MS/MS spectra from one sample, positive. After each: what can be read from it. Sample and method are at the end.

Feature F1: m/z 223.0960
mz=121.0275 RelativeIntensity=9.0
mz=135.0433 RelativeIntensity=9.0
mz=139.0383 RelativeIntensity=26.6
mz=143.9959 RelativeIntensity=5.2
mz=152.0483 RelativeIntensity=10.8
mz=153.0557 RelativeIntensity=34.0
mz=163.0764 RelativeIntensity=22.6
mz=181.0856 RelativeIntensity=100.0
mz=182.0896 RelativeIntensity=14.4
Mass differences fit C2H2O to 181.0856. Ion formula probably C12H15O4+. The call may need more than this one scan. tR 5.2 min.
Candidates, with the chance of each: CMPF, CCCc1oc(CCC(=O)O)c(C(=O)O)c1C as [M+H-H2O]+, p=0.30; CC(=O)OC1=C(C)C(=O)C=C(C(C)C)C1=O as [M+H]+, p=0.07; something else, p=0.63

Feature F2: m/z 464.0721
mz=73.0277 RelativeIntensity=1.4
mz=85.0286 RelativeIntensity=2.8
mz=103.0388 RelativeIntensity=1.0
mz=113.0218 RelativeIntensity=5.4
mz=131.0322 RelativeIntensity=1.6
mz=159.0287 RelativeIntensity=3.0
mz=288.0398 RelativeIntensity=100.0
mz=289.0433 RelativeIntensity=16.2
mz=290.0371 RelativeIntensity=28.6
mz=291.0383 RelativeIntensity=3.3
Mass differences fit C6H8O6 to 288.0398. Formula candidates: C22H14N3O9+ (score 0.44, explains 96%). tR 5.4 min.

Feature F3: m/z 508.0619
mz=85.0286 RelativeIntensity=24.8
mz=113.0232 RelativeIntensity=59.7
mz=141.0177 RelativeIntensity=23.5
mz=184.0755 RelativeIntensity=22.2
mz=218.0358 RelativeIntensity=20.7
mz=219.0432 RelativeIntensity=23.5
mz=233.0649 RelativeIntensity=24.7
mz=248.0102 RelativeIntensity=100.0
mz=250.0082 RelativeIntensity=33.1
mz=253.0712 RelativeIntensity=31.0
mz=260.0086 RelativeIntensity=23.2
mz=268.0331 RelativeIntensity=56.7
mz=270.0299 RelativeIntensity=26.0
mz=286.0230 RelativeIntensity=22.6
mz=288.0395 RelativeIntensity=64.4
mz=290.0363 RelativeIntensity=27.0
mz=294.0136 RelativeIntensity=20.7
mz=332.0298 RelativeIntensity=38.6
Mass differences fit C6H8O6 to 332.0298. Likely formula C20H17ClF3NO9 ([M+H]+, ion C20H18ClF3NO9+). Class: Organooxygen compounds. tR 5.4 min.
Candidates for C20H17ClF3NO9 [M+H]+, with the chance of each: O=C1Nc2c(OC3OC(C(=O)O)C(O)C(O)C3O)cc(Cl)cc2C(C#CC2CC2)(C(F)(F)F)O1, p=0.47; O=C1Nc2cc(OC3OC(C(=O)O)C(O)C(O)C3O)c(Cl)cc2C(C#CC2CC2)(C(F)(F)F)O1 (in silico), p=0.03; something else, p=0.50

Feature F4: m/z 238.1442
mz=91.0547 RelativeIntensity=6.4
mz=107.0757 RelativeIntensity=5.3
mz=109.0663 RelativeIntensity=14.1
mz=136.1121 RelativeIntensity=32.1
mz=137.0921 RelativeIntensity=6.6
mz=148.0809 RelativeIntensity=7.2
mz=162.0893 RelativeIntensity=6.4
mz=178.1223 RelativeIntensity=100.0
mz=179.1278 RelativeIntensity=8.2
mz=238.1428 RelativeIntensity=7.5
Mass differences fit C2H4O2 to 178.1223. Likely formula C13H19NO3 ([M+H]+, ion C13H20NO3+). tR 5.6 min.

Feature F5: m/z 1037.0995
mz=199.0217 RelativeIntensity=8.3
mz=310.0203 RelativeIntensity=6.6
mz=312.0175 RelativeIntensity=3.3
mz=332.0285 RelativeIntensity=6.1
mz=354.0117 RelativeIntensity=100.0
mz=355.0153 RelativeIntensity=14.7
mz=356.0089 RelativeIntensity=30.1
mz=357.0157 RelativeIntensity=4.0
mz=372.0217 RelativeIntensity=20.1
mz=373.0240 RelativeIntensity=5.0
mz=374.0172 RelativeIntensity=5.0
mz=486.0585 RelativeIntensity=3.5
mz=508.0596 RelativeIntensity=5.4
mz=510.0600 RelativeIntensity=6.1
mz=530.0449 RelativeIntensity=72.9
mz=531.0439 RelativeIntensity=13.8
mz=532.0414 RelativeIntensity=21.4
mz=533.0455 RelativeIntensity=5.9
Likely formula C20H17ClF3NO9 ([2M+Na]+, ion C40H34Cl2F6N2NaO18+). Another ion of the same compound would help confirm this. tR 5.4 min.

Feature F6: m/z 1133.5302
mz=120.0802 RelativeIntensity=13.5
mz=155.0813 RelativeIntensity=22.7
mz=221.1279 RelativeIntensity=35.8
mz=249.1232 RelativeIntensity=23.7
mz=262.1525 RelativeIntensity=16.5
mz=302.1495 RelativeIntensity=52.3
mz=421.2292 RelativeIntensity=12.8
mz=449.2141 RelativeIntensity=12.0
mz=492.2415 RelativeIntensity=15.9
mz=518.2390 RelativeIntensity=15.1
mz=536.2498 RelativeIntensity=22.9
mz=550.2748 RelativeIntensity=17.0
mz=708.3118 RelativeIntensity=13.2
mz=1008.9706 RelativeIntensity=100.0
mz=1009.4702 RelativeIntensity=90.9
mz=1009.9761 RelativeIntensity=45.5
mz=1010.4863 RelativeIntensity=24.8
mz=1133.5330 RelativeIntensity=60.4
Fragments with one fitting formula: 155.0813 C7H11N2O2+, 120.0802 C8H10N+. tR 5.1 min.

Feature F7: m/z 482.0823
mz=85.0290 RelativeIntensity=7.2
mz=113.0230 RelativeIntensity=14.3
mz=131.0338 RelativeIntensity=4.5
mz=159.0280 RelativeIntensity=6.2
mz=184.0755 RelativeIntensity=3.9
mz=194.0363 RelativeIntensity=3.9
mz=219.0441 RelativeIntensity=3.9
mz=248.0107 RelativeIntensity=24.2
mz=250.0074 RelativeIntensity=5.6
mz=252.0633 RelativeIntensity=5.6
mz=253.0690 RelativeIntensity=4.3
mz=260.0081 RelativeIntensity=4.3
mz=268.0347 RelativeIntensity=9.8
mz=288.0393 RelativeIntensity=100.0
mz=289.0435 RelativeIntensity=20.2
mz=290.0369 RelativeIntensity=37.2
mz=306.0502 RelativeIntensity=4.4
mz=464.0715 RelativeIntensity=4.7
Ion formula probably C19H20ClF3NO8+. tR 5.0 min.

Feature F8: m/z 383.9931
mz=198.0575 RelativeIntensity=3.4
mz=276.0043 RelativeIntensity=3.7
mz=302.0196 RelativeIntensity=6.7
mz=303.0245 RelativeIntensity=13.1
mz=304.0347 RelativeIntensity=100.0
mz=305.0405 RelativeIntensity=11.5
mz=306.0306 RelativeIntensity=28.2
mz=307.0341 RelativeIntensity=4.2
No confident match or formula. tR 5.6 min.

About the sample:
Organism: Homo sapiens
Instrument: maXis
Method: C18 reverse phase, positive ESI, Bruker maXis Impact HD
Clinical group: HIV infection
Material: blood plasma
Extract: ethanol-water (9:1)
Data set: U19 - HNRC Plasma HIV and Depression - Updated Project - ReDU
